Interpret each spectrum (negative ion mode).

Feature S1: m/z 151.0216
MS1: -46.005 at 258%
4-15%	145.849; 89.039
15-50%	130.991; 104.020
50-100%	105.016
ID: Precursor loses CH2O2 to 105.016. tR 386 s. CE 30.

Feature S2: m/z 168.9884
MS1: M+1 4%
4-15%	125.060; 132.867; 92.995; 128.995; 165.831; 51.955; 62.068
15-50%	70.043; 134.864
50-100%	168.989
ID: Likely inorganic or metal-containing ion. This scan alone may not settle the call. tR 390 s. CE 30.

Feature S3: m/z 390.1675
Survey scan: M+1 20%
0-4%	112.040; 206.092
4-15%	372.154 [C19H22N3O5- (loss of H2O)]; 225.086 [C10H13N2O4-]; 214.088; 198.125; 231.115; 147.044 [C9H7O2-]; 127.051 [C5H7N2O2-]; 170.092 [C7H12N3O2-]; 275.105; 190.051; 82.029 [C4H4NO-]
15-50%	128.035 [C5H6NO3-]; 257.093 [C17H11N3-•]; 181.096 [C9H13N2O2-]; 114.055 [C5H8NO2-]; 328.168; 224.103 [C12H16O4-•]
50-100%	164.071 [C9H10NO2-]
ID: Likely Pro-Glu-Phe, O=C(O)CCC(NC(=O)C1CCCN1)C(=O)NC(Cc1ccccc1)C(=O)O or a close isomer (C19H25N3O6, [M-H]-). tR 391 s. CE 30.
Possible structures for C19H25N3O6 [M-H]- (probability): 75% Pro-Glu-Phe, O=C(O)CCC(NC(=O)C1CCCN1)C(=O)NC(Cc1ccccc1)C(=O)O; 25% something else

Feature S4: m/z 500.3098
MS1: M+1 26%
0-4%	327.273; 215.138; 468.681; 240.174; 140.070
4-15%	102.054 [C4H8NO2-]; 258.183 [C17H24NO-]; 223.146; 309.268; 372.270
15-50%	146.044 [C5H8NO4-]; 500.312; 129.102 [C6H13N2O-]; 130.086 [C6H12NO2-]; 456.325
50-100%	128.034 [C5H6NO3-]; 371.264
ID: Ion formula probably C23H42N5O7-. tR 391 s. CE 30.

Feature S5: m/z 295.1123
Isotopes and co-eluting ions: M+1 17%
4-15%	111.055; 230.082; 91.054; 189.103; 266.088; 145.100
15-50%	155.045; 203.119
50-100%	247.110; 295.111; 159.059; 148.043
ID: Composition C14H19N2O3S-; not identified further. tR 392 s. CE 30.

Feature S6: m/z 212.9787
0-4%	125.060; 134.005; 90.904
50-100%	168.989 [C3F7- (loss of CO2)]
ID: Tentatively PFBA, O=C(O)C(F)(F)C(F)(F)C(F)(F)F (C4HF7O2, [M-H]-). tR 393 s. CE 30.
Possible structures for C4HF7O2 [M-H]- (probability): 64% PFBA, O=C(O)C(F)(F)C(F)(F)C(F)(F)F; 4% 2,3,3,3-tetrafluoro-2-(trifluoromethyl)propanoic acid, O=C(O)C(F)(C(F)(F)F)C(F)(F)F; 32% something else

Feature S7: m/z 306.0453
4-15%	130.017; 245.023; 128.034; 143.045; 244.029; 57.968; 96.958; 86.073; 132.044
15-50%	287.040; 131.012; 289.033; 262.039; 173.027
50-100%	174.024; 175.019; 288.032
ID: Precursor loses H2O to 288.032. tR 398 s. CE 30.

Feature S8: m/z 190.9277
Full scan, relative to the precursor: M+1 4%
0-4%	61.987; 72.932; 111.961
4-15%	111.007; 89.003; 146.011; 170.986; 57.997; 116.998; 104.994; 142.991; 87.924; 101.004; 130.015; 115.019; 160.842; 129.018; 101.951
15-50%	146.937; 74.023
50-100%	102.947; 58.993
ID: Likely inorganic or metal-containing ion. tR 398 s. CE 30.

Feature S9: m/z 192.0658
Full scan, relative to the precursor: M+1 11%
50-100%	74.023 [C2H4NO2-]
ID: Likely formula C10H11NO3 ([M-H]-, ion C10H10NO3-). tR 399 s. CE 30.
Possible structures for C10H11NO3 [M-H]- (probability): 23% Phenylacetylglycine, O=C(O)CNC(=O)Cc1ccccc1; 77% something else

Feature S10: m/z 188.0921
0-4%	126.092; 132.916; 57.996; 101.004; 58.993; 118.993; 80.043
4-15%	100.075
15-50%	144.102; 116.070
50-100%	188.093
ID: Precursor loses CO2 to 144.102. Formula candidates: C8H14NO4- (51% of fragment height). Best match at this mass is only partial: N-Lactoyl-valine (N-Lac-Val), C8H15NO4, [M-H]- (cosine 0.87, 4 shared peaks). tR 402 s. CE 30.

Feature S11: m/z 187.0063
0-4%	143.071; 72.933; 108.053; 100.075; 166.992; 116.995; 59.012
4-15%	80.964 [HO3S-]; 116.071
15-50%	79.956; 144.102
50-100%	187.007 [precursor]; 107.049 [C7H7O- (loss of SO3)]
ID: Tentatively p-Cresol sulfate, Cc1ccc(OS(=O)(=O)O)cc1 (C7H8O4S, [M-H]-). This scan alone may not settle the call. tR 406 s. CE 30.
Possible structures for C7H8O4S [M-H]- (probability): 65% p-Cresol sulfate, Cc1ccc(OS(=O)(=O)O)cc1; 4% o-cresol sulfate, Cc1ccccc1OS(=O)(=O)O; 31% something else

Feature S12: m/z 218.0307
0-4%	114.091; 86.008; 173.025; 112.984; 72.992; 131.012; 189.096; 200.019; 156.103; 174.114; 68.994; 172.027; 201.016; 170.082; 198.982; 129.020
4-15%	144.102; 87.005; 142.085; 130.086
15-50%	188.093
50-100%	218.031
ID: No confident match or formula. tR 406 s. CE 30.

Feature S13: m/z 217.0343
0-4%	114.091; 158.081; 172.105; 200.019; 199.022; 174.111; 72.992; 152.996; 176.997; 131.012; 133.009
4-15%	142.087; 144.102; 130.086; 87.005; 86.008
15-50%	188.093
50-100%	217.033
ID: No annotation. tR 407 s. CE 30.

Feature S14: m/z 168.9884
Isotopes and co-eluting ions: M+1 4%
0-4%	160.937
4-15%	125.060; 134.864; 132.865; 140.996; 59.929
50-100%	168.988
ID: Likely inorganic or metal-containing ion. This scan alone may not settle the call. tR 412 s. CE 30.

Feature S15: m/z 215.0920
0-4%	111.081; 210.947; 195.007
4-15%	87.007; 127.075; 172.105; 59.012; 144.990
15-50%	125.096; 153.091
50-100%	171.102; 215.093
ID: Unassigned. tR 412 s. CE 30.

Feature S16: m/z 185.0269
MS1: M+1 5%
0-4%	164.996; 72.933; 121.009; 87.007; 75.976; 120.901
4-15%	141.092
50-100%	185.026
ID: Precursor loses CH2O2 + H2O to 121.009. tR 420 s. CE 30.

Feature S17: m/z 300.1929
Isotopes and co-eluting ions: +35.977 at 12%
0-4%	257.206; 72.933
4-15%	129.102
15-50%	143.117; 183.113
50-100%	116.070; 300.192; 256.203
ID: Not annotated. tR 422 s. CE 30.

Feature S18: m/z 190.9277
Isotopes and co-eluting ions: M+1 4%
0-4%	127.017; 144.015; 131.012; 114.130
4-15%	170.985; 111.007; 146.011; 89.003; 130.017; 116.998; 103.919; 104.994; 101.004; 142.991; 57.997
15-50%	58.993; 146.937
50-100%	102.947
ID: Likely inorganic or metal-containing ion. tR 422 s. CE 30.

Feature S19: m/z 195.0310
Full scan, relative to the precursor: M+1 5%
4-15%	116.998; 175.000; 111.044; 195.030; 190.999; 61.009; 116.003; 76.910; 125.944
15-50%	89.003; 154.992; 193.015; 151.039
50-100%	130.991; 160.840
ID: Precursor loses CO2 to 151.039. tR 423 s. CE 30.

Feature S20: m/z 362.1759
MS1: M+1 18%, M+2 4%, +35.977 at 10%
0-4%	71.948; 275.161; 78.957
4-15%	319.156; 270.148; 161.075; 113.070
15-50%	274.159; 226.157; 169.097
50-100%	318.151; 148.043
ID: Likely formula C15H29N3O5S ([M-H]-, ion C15H28N3O5S-). tR 424 s. CE 30.

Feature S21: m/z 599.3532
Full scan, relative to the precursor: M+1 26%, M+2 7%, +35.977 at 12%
0-4%	537.350
4-15%	222.125 [C13H18O3-•]; 582.337; 470.312; 557.326 [C25H45N6O8- (loss of CH2N2)]; 286.188; 427.235; 468.258 [C25H34N5O4-]; 329.185 [C19H25N2O3-]; 409.231; 382.249; 424.269 [C24H34N5O2-]; 223.111 [C16H15O-]; 330.168 [C19H24NO4-]; 130.087 [C6H12NO2-]; 311.175 [C19H23N2O2-]
15-50%	581.338 [C26H45N8O7- (loss of H2O)]; 408.228; 240.135; 258.144
50-100%	599.347 [precursor]; 426.233
ID: Ion formula probably C26H47N8O8-. tR 424 s. CE 30.

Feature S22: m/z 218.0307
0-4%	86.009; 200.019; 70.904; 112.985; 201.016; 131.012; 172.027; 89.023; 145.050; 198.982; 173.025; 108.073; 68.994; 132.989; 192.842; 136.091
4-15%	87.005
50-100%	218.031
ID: Precursor loses H2O to 200.019. tR 427 s. CE 30.

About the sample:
Organism: Homo sapiens
MS platform: Agilent 6545 QTOF
Genotype: control (empty vector)
Strain: MDA-MB-231
Extract: 80% methanol
Material: breast cancer cells
Run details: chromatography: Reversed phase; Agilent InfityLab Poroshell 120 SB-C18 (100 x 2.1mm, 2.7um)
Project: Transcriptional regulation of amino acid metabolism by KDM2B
